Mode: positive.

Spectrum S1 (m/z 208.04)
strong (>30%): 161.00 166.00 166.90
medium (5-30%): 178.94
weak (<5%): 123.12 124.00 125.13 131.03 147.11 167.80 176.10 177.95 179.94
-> Likely inorganic or metal-containing ion. This scan alone may not settle the call. tR 13.7 min.

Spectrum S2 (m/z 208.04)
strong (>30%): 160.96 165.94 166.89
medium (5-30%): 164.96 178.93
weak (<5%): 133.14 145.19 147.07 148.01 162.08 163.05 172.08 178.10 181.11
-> Likely inorganic or metal-containing ion. This scan alone may not settle the call. tR 13.7 min.

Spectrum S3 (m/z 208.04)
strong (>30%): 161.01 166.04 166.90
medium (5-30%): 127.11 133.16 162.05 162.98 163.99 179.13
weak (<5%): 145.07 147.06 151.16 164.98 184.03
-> Likely inorganic or metal-containing ion. This scan alone may not settle the call. tR 13.8 min.

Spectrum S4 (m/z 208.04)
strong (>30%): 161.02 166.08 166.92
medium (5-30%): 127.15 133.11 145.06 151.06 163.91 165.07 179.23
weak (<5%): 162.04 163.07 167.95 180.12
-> Likely inorganic or metal-containing ion. This scan alone may not settle the call. tR 13.6 min.

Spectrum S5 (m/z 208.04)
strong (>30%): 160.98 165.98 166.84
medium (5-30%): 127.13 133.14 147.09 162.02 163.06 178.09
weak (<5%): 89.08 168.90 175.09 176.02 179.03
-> Likely inorganic or metal-containing ion. This scan alone may not settle the call. tR 13.4 min.

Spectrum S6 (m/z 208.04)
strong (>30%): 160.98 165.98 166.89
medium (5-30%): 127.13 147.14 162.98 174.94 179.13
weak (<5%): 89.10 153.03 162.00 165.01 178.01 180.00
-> Likely inorganic or metal-containing ion. This scan alone may not settle the call. tR 13.6 min.

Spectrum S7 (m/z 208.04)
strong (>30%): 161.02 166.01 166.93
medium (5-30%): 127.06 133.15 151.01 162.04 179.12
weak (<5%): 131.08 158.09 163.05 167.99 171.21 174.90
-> Likely inorganic or metal-containing ion. This scan alone may not settle the call. tR 13.5 min.

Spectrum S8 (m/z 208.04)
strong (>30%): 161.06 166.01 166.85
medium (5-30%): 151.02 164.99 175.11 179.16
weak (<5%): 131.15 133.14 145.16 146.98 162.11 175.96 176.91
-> Likely inorganic or metal-containing ion. This scan alone may not settle the call. tR 13.6 min.

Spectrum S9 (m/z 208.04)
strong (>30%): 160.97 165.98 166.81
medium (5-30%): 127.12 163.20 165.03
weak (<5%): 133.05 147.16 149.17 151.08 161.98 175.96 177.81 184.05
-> Likely inorganic or metal-containing ion. This scan alone may not settle the call. tR 13.4 min.

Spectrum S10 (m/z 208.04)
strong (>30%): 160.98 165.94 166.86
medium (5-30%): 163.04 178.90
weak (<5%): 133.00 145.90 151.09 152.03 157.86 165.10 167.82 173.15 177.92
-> Likely inorganic or metal-containing ion. tR 13.5 min.

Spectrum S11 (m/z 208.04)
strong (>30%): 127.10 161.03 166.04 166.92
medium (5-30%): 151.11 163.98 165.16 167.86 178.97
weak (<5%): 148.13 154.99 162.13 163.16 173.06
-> Likely inorganic or metal-containing ion. This scan alone may not settle the call. tR 13.9 min.

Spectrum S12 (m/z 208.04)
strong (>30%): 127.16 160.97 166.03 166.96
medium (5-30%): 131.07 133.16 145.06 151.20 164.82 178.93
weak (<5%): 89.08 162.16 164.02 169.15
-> Likely inorganic or metal-containing ion. This scan alone may not settle the call. tR 13.4 min.

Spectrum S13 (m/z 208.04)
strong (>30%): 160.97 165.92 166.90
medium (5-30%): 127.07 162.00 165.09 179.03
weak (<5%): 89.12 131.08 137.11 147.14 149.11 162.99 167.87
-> Likely inorganic or metal-containing ion. This scan alone may not settle the call. tR 13.4 min.

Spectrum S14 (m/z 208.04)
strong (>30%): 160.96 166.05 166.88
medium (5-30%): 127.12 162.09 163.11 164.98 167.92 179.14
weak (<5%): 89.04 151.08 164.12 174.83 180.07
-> Likely inorganic or metal-containing ion. This scan alone may not settle the call. tR 13.7 min.

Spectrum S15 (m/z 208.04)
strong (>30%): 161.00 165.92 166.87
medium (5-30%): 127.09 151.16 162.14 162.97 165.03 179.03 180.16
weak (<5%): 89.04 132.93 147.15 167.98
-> Likely inorganic or metal-containing ion. This scan alone may not settle the call. tR 13.6 min.

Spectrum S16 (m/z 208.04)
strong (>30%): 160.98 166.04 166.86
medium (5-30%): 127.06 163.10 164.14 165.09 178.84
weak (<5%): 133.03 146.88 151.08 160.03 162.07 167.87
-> Likely inorganic or metal-containing ion. This scan alone may not settle the call. tR 13.8 min.

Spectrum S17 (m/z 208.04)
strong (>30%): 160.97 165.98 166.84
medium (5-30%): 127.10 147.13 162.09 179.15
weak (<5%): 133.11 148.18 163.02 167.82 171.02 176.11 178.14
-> Likely inorganic or metal-containing ion. This scan alone may not settle the call. tR 13.4 min.

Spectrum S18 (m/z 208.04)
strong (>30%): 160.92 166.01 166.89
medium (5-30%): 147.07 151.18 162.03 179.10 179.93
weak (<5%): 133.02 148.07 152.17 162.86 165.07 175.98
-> Likely inorganic or metal-containing ion. This scan alone may not settle the call. tR 13.8 min.

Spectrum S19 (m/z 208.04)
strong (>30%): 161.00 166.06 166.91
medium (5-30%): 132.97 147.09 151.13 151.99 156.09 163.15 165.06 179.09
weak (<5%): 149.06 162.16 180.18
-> Likely inorganic or metal-containing ion. This scan alone may not settle the call. tR 13.5 min.

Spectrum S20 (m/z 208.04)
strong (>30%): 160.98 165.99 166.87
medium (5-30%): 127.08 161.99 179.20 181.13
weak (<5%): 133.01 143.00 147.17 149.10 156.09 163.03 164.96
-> Likely inorganic or metal-containing ion. This scan alone may not settle the call. tR 13.5 min.

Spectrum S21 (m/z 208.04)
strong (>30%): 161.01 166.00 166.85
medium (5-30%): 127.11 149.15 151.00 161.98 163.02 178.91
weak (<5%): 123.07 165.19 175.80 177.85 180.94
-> Likely inorganic or metal-containing ion. This scan alone may not settle the call. tR 13.4 min.

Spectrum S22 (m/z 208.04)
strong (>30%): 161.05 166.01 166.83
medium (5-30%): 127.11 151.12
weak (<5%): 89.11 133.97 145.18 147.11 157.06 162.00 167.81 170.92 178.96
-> Likely inorganic or metal-containing ion. This scan alone may not settle the call. tR 13.7 min.

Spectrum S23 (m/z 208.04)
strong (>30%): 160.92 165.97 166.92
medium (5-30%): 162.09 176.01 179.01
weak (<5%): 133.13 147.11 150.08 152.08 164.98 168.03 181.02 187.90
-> Likely inorganic or metal-containing ion. This scan alone may not settle the call. tR 13.6 min.

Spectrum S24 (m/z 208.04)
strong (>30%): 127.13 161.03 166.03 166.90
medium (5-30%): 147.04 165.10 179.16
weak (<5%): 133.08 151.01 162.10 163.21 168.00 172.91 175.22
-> Likely inorganic or metal-containing ion. This scan alone may not settle the call. tR 13.3 min.

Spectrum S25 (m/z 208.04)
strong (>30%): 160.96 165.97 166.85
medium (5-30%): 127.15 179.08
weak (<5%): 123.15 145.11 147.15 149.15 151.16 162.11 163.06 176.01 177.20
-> Likely inorganic or metal-containing ion. This scan alone may not settle the call. tR 13.6 min.

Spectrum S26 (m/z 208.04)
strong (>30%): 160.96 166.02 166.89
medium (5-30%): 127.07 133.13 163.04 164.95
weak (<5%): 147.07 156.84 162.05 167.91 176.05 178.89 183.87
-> Likely inorganic or metal-containing ion. This scan alone may not settle the call. tR 13.7 min.

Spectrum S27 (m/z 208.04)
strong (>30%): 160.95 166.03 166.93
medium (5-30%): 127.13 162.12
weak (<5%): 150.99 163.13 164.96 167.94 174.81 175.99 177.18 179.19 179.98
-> Likely inorganic or metal-containing ion. This scan alone may not settle the call. tR 13.8 min.

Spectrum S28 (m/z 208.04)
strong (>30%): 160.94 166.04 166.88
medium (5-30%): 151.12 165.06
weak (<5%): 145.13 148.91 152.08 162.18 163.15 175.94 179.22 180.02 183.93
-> Likely inorganic or metal-containing ion. This scan alone may not settle the call. tR 13.8 min.

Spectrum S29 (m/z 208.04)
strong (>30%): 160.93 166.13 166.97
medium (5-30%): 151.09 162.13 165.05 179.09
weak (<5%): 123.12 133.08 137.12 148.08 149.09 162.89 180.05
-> Likely inorganic or metal-containing ion. This scan alone may not settle the call. tR 13.8 min.

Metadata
Organism: Thalassiosira pseudonana
Instrument: Thermo Scientific LTQ FT Ultra
Preparation in this study: Extracts reconstituted in 90:10 water:acetonitrile; reverse-phase Synergi Fusion-RP column; LTQ FT Ultra, ESI positive, m/z 100-1000.
Extract: 90:10 water:acetonitrile
Method: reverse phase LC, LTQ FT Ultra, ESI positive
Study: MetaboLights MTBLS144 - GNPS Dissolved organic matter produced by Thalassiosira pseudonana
Tags: Thalassiosira pseudonana
Repository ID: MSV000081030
